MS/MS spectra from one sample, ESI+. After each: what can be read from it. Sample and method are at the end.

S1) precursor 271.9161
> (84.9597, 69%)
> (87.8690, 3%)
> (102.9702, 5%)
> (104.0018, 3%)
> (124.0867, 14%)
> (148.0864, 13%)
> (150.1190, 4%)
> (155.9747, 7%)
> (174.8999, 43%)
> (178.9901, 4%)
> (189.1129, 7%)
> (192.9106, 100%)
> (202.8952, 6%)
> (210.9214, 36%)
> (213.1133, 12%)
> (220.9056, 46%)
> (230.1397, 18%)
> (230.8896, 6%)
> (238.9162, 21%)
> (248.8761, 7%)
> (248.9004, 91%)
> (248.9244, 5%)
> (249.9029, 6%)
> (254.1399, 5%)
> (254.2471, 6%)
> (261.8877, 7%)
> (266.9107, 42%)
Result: Reads as inorganic or metal-containing ion. (p = 0.80). It comes off at 10.2 min.

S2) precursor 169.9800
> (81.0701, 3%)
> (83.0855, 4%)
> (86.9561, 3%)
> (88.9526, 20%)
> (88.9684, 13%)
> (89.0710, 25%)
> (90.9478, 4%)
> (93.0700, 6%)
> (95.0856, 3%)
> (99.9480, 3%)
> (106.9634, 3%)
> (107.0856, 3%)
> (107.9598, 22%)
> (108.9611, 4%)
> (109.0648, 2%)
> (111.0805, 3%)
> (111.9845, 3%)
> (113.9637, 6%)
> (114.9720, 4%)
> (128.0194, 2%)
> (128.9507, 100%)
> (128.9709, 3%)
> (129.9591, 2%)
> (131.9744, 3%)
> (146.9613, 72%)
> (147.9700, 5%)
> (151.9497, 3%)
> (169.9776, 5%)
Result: Reads as inorganic or metal-containing ion. (p = 0.80). It comes off at 10.2 min.

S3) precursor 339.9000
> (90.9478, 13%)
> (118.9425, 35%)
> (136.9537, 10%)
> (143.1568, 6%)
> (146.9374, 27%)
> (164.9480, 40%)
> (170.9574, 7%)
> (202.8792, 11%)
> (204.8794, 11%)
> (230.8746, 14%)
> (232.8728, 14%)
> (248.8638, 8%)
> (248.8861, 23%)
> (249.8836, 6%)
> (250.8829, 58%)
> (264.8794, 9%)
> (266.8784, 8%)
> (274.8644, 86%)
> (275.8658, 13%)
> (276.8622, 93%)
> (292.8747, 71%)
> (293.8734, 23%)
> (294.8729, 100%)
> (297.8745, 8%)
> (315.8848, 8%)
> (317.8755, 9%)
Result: Reads as inorganic or metal-containing ion. (p = 0.80). It comes off at 10.2 min.

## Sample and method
Mass spectrometer: Q Exactive
Study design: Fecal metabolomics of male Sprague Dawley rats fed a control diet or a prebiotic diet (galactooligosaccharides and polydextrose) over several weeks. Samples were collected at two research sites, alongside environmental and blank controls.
Run type: blank
Study: ONR RatStudy
Tags: Sleep Deprivation
MassIVE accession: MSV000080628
